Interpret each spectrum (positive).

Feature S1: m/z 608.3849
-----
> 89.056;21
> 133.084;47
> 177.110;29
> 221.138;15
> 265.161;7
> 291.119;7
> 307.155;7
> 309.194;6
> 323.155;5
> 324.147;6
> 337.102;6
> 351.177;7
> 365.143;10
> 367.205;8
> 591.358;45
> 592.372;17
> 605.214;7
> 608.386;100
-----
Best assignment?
Composition C26H58NO14+; not identified further. A better scan would help confirm this. It comes off at 2.7 min.

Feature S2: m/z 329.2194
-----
> 112.086;2 = C5H10N3+
> 116.064;1
> 137.095;1 = C9H13O+
> 139.049;1 = C6H7N2O2+
> 149.061;2
> 155.105;9 = C9H15O2+
> 158.091;7 = C6H12N3O2+
> 169.048;3 = C8H9O4+
> 170.056;3
> 175.117;14 = C6H15N4O2+
> 251.171;2 = C9H23N4O4+ (C6H6 lost)
> 269.187;3 = C14H25N2O3+ (CH4N2O lost)
> 270.172;2
> 311.213;2
> 312.188;2 = C15H26N3O4+ (NH3 lost)
> 327.188;3
> 327.217;1
> 329.219;100 = C15H29N4O4+ (precursor)
-----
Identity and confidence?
Likely formula C15H28N4O4 ([M+H]+, ion C15H29N4O4+). Likely class: Carboxylic acids and derivatives. Estimated probability 0.84. It comes off at 2.7 min.
Structure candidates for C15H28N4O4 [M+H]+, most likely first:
- CC(=O)CCCCCCC(=O)NC(CCCN=C(N)N)C(=O)O 0.06
- N=C(N)NCCCC(NC(=O)CCCCCCCC=O)C(=O)O (in silico) 0.03
- CCCCCC(=O)CCC(=O)NC(CCCNC(=N)N)C(=O)O (in silico) 0.03
- none of these 0.88

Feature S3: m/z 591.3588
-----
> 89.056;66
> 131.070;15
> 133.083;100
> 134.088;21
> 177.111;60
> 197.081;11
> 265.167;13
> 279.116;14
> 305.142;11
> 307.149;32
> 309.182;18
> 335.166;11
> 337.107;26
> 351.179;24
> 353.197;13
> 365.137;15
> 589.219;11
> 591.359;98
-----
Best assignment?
Best ion formula, uncertain: C26H55O14+. Much of the strong signal is not assigned to this ion. It comes off at 2.7 min.

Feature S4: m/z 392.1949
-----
> 116.066;1
> 130.048;2
> 149.058;2
> 161.059;2
> 172.058;2
> 173.078;2
> 193.087;2
> 220.116;2
> 243.108;2
> 260.151;100 = C13H18N5O+
> 261.153;12
> 262.158;2
> 309.121;1
> 371.717;2
> 372.197;2
> 374.129;1
> 390.228;2
> 392.194;56 = C18H26N5O5+ (precursor)
-----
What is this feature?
Likely formula C18H25N5O5 ([M+H]+, ion C18H26N5O5+). Likely class: Purine nucleosides. A better scan would help confirm this. Estimated probability 0.90. It comes off at 2.7 min.
Structure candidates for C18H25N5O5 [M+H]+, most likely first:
- CCCCCC(O)c1cnc2c3ncn(C4OC(CO)C(O)C4O)c3ncn12 (in silico) 0.17
- CCCCCC(O)C#Cc1nc(N)c2ncn(C3OC(CO)C(O)C3O)c2n1 0.10
- none of these 0.73

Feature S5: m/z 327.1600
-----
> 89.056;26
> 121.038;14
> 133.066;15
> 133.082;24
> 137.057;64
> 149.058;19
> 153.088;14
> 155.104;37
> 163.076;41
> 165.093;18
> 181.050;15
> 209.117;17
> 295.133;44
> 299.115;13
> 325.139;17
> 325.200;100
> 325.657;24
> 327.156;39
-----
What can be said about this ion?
Best ion formula, uncertain: C20H23O4+. It comes off at 2.7 min.

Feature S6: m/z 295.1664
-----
> 122.030;8
> 123.076;7 = C3H11N2O3+
> 127.113;8
> 133.063;6 = C9H9O+
> 133.085;12
> 139.050;55 = C6H7N2O2+
> 143.088;8
> 151.036;12
> 157.122;9 = C9H17O2+
> 177.089;6 = C11H13O2+
> 181.051;11
> 195.067;7
> 211.076;7
> 211.127;7
> 248.159;6
> 277.124;8
> 293.136;11
> 295.166;100 = C15H23N2O4+ (precursor)
-----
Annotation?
Best ion formula, uncertain: C15H23N2O4+. A better scan would help confirm this. Estimated probability 0.77. It comes off at 2.7 min.

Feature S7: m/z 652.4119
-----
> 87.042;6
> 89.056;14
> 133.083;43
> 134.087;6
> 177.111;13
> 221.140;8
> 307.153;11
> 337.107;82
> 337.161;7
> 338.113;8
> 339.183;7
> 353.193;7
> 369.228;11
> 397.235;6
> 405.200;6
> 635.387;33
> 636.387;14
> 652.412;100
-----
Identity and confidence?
Composition C28H62NO15+; not identified further. It comes off at 2.7 min.

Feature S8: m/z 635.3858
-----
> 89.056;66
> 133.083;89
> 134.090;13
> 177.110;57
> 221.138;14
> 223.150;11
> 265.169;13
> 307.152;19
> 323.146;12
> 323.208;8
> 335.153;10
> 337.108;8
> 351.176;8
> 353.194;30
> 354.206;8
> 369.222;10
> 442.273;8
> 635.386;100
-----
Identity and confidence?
Best ion formula, uncertain: C28H59O15+. A better scan would help confirm this. It comes off at 2.7 min.

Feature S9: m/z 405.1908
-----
> 123.062;9
> 161.058;13 = C10H9O2+
> 162.074;10
> 167.068;100 = C9H11O3+
> 177.059;10
> 179.068;13 = C10H11O3+
> 181.084;10 = C10H13O3+
> 191.075;17
> 193.081;15
> 194.084;10
> 202.088;9
> 283.122;10
> 301.096;9
> 301.128;29 = C14H21O7+
> 319.108;12
> 324.144;10
> 355.162;28
> 403.144;20
-----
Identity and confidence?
Likely formula C22H28O7 ([M+H]+, ion C22H29O7+). A better scan would help confirm this. Estimated probability 0.72. It comes off at 2.7 min.
Structure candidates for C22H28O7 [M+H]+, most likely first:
- COc1cc(CCC(=O)CC(O)CCc2cc(OC)c(O)c(OC)c2)ccc1O 0.15
- none of these 0.85

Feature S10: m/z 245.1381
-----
> 83.083;2
> 97.099;4
> 107.087;2 = C8H11+
> 123.044;3 = C7H7O2+
> 125.093;20
> 126.100;2
> 135.082;2
> 153.017;2
> 153.090;3 = C9H13O2+ (C3H8O3 lost)
> 171.101;16 = C9H15O3+ (C3H6O2 lost)
> 172.109;2
> 189.111;24 = C9H17O4+ (C3H4O lost)
> 190.113;3
> 211.134;3
> 218.109;2
> 227.129;15 = C12H19O4+ (H2O lost)
> 228.130;1
> 245.138;100 = C12H21O5+ (precursor)
-----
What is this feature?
Composition C12H21O5+; not identified further. Estimated probability 0.96. It comes off at 2.7 min.

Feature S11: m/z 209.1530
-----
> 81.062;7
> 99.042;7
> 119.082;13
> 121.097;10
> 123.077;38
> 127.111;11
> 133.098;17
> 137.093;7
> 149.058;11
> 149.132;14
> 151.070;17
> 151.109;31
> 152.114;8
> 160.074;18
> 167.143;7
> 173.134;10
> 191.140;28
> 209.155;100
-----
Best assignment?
Composition C13H21O2+; not identified further. A better scan would help confirm this. It comes off at 2.7 min.

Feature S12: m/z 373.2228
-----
> 95.082;1
> 109.098;8
> 119.084;5 = C9H11+
> 121.099;2
> 133.099;3
> 135.115;19 = C10H15+
> 136.119;2
> 137.093;5
> 149.131;2
> 151.111;2
> 151.147;2
> 175.147;11 = C13H19+
> 176.150;1
> 193.158;26 = C13H21O+
> 194.162;3
> 211.169;100 = C13H23O2+
> 212.172;12
> 213.176;2
-----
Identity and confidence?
[M+H]+ of C19H32O7; a weak lead is CC1=C(CCC(C)OC2OC(CO)C(O)C(O)C2O)C(C)(C)CC(=O)C1 or something close to it. Likely class: Fatty Acyls. Estimated probability 0.56. It comes off at 2.8 min.
Structure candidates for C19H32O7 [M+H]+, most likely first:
- CC1=C(CCC(C)OC2OC(CO)C(O)C(O)C2O)C(C)(C)CC(=O)C1 0.56
- none of these 0.44

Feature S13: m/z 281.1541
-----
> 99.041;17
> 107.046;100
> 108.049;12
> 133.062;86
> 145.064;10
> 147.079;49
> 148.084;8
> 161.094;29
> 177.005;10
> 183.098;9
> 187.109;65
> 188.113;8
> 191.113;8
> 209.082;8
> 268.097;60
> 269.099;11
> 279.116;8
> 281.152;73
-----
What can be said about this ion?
Best ion formula, uncertain: C19H21O2+. Much of the strong signal is not assigned to this ion. It comes off at 2.8 min.

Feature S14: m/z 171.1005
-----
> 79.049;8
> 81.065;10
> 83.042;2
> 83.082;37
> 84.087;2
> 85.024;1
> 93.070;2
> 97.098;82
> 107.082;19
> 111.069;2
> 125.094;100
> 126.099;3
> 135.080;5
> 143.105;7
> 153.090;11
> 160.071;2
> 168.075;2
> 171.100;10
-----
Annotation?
Composition C9H15O3+; not identified further. A better scan would help confirm this. Much of the strong signal is not assigned to this ion. It comes off at 2.8 min.

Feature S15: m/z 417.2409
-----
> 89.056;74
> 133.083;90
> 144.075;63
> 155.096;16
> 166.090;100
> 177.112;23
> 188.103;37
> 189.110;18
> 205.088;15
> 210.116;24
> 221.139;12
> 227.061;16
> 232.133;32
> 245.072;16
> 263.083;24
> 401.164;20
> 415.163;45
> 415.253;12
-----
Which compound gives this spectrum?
Small ions: 144.075 C5H10N3O2+. It comes off at 2.8 min.

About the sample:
Source: Homo sapiens
Acquired on: maXis
Material: skin
Clinical group: healthy
Project: DrugMetabolism
